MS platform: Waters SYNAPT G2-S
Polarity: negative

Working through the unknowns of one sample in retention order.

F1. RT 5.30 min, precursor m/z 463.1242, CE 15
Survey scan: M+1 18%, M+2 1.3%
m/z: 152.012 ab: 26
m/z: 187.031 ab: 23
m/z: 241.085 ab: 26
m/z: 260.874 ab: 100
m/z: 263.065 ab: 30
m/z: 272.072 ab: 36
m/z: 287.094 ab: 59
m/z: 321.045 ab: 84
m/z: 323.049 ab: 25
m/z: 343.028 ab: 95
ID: Neutral losses: C6H8O6 to 287.094.

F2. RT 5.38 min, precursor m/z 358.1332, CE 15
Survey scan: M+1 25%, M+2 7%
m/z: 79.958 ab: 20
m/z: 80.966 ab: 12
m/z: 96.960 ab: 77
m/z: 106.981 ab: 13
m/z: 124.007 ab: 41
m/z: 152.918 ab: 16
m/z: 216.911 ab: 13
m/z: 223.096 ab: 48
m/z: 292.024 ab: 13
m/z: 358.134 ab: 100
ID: Ion formula probably C16H24NO6S-.

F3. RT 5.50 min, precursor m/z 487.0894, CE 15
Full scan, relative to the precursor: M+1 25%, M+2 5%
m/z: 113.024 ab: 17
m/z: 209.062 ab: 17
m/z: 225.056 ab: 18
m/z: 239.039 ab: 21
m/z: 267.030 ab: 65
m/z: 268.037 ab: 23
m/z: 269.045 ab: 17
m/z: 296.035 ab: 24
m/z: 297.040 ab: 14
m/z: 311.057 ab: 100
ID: Ion C23H19O12-, likely [M-H]- of C23H20O12; structure open. Estimated probability 0.71.

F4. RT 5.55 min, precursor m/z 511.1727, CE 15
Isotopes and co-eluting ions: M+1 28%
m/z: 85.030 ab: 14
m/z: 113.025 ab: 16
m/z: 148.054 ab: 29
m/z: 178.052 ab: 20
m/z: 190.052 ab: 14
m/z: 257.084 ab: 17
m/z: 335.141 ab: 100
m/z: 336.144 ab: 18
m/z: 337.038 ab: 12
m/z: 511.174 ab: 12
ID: Ion formula probably C26H27N2O9-. Estimated probability 0.50.

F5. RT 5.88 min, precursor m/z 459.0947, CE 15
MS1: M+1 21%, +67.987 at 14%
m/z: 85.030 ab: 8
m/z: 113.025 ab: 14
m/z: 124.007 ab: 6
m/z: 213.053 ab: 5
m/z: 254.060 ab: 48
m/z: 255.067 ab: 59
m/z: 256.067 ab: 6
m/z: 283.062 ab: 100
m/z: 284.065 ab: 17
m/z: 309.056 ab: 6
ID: Ion C22H19O11-, likely [M-H]- of C22H20O11; structure open. Estimated probability 0.83.

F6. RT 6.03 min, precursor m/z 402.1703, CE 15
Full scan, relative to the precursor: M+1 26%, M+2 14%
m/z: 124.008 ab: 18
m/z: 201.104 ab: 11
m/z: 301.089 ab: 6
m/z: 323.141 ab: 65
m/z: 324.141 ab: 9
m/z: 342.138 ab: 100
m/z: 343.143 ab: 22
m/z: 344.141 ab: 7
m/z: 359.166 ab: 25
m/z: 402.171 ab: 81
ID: Candidate ion formulas, none certain: C17H28N3O6S-, score 0.21. Neutral losses: HNCO to 359.166.

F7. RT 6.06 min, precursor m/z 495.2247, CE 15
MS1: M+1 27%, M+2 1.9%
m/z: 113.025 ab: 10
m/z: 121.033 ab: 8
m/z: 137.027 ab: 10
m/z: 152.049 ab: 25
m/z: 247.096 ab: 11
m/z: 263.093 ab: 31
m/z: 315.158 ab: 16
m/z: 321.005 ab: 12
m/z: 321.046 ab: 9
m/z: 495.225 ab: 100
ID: Neutral losses: C6H12O6 to 315.158.

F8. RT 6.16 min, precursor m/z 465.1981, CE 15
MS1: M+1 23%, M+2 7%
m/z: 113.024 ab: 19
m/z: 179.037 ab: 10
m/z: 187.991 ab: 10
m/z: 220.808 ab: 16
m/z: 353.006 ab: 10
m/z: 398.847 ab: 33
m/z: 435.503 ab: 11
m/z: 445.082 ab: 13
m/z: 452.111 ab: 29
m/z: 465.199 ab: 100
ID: No confident match or formula.

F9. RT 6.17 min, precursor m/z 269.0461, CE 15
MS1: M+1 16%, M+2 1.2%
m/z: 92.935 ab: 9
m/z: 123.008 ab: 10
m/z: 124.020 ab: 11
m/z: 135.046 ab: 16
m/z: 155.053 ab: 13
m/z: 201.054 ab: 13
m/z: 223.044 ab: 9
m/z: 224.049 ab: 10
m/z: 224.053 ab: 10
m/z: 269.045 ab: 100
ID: Composition C15H9O5-; not identified further.

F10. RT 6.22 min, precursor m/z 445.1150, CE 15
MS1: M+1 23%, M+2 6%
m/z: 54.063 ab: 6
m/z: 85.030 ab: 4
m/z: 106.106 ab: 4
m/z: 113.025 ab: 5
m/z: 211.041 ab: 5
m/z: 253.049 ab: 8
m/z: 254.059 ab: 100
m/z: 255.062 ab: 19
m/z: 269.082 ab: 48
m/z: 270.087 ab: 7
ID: Ion C22H21O10-, likely [M-H]- of C22H22O10; structure open. Estimated probability 0.81.

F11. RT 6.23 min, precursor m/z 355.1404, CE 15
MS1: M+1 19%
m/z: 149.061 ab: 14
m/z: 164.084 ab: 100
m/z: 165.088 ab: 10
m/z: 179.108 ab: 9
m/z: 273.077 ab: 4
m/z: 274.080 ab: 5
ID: Ion C17H23O8-, likely [M-H]- of C17H24O8; structure open. Class: Organooxygen compounds. Estimated probability 0.83.
Candidates for C17H24O8 [M-H]-, with the chance of each: COc1ccc(OC2OC(C(=O)O)C(O)C(O)C2O)c(C(C)(C)C)c1 0.24; COc1ccc(OC2OC(C(=O)O)C(O)C(O)C2O)cc1C(C)(C)C 0.04; other 0.72

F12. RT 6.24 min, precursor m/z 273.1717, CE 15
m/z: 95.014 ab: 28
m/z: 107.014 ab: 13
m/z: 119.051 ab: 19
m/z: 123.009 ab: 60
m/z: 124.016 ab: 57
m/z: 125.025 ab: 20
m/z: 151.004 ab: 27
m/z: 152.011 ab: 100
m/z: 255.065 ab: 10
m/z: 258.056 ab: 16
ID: No confident match or formula. The spectrum may be mixed.

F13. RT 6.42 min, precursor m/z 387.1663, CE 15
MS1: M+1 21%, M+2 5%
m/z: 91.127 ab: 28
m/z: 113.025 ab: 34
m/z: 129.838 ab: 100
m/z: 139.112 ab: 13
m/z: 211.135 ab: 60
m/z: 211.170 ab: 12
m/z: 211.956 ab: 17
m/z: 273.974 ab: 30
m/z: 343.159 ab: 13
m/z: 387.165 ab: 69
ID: Neutral losses: C6H8O6 to 211.135.

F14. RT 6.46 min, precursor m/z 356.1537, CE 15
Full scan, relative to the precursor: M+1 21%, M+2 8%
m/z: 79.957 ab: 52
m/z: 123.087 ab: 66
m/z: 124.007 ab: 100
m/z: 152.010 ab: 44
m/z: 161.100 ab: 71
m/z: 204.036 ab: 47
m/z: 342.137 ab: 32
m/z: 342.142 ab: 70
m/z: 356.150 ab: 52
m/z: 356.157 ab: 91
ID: No confident match or formula.

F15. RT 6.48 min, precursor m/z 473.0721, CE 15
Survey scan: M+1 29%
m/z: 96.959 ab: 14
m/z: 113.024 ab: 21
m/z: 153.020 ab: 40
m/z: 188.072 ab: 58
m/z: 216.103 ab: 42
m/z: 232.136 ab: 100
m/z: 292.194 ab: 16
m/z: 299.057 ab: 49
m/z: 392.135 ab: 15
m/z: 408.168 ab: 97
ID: Not annotated.

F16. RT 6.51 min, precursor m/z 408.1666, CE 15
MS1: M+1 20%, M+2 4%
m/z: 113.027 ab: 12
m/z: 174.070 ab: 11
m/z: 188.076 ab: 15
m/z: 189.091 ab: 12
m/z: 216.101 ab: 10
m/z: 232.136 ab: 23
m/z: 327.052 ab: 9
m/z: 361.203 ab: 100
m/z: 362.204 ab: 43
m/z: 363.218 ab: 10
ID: Neutral losses: C6H8O6 to 232.136.

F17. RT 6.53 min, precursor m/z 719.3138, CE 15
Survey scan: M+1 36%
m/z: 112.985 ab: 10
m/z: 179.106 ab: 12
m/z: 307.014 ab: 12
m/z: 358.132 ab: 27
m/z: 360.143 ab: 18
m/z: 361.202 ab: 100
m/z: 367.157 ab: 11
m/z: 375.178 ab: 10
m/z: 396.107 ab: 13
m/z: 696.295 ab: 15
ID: No annotation.

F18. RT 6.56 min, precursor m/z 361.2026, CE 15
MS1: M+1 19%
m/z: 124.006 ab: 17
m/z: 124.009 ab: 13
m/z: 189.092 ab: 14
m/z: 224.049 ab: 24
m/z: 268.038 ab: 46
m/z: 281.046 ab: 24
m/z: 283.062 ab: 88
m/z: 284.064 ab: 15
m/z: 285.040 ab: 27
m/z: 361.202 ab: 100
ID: Ion formula probably C21H29O5-. Some main peaks are unassigned, so the spectrum may be mixed.

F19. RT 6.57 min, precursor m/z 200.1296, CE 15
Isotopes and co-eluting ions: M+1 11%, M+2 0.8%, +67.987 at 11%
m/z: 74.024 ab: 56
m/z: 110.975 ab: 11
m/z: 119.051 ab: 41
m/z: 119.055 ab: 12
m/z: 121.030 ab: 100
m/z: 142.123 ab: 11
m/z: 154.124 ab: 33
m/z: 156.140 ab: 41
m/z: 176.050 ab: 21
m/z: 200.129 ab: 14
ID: Neutral losses: CO2 to 156.140, CH2O2 to 154.124.

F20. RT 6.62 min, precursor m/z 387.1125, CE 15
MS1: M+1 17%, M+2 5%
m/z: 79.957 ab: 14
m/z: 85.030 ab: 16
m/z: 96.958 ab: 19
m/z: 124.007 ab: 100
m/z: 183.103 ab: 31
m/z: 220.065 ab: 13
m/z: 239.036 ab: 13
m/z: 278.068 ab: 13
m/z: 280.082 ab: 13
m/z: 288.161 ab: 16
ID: Unknown.

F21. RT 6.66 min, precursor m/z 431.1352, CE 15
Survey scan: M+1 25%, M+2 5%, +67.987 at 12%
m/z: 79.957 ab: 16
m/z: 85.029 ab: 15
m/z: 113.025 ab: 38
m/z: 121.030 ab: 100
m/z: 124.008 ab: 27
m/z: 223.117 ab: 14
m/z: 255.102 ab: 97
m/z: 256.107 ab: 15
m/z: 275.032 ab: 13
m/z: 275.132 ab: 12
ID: Ion formula probably C22H23O9-. Estimated probability 0.59.

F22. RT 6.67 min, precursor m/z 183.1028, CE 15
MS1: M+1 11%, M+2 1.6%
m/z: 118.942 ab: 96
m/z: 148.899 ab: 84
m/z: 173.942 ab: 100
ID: Composition C10H15O3-; not identified further. A better scan would help confirm this. Some main peaks are unassigned, so the spectrum may be mixed.

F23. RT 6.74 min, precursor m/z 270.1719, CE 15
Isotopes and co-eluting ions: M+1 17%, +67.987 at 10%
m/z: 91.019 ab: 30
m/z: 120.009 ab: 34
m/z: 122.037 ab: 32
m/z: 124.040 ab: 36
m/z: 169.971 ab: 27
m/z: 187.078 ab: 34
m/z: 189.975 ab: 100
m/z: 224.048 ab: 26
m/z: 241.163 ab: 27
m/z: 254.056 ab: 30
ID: Not annotated.

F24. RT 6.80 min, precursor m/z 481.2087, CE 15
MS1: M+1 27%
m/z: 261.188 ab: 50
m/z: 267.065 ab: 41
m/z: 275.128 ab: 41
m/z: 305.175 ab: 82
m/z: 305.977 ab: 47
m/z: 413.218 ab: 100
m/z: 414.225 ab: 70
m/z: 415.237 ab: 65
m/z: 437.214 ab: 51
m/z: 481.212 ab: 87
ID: Neutral losses: C6H8O6 to 305.175.

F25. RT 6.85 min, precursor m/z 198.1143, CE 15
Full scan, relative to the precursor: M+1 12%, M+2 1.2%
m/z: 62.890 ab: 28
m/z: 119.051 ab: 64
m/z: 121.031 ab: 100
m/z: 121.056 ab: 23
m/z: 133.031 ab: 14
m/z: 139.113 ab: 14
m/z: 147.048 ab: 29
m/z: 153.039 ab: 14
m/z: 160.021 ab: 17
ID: Ion formula probably C10H16NO3-. Estimated probability 0.66.

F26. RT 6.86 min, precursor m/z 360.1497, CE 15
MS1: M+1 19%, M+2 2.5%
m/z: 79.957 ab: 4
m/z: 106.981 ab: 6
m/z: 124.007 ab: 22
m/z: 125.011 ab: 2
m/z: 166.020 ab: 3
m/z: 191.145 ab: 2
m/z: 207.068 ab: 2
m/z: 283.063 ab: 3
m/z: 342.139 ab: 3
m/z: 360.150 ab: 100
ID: Candidate ion formulas, none certain: C16H26NO6S-, score 0.43. Neutral losses: H2O to 342.139.

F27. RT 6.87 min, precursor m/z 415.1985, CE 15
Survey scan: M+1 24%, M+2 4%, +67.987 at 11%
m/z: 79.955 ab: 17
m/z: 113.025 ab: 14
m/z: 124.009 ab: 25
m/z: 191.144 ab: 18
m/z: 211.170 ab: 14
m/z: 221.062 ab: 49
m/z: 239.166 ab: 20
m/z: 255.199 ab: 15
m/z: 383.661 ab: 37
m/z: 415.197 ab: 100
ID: Neutral losses: C6H8O6 to 239.166.

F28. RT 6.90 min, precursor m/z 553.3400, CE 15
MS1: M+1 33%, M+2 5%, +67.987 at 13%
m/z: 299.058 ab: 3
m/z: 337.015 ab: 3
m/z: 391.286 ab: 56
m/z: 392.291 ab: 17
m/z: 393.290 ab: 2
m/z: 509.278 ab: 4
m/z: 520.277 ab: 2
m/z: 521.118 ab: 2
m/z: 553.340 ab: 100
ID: Ion C30H49O9-, likely [M-H]- of C30H50O9; structure open. Estimated probability 0.78.

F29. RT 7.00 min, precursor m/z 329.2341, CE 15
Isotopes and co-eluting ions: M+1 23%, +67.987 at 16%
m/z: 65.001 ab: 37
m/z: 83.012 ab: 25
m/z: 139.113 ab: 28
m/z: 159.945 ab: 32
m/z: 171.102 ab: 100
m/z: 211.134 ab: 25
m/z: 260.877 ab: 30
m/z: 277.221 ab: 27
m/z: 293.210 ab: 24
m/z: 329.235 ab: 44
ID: Ion formula probably C18H33O5-. Some main peaks are unassigned, so the spectrum may be mixed.

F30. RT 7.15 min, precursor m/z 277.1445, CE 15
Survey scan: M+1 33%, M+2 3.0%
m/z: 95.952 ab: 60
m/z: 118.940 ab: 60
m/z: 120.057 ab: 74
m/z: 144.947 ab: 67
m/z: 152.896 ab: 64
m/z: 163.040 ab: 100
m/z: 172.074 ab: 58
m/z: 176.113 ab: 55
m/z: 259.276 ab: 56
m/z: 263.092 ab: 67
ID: Ion formula probably C16H21O4-. Some main peaks are unassigned, so the spectrum may be mixed.
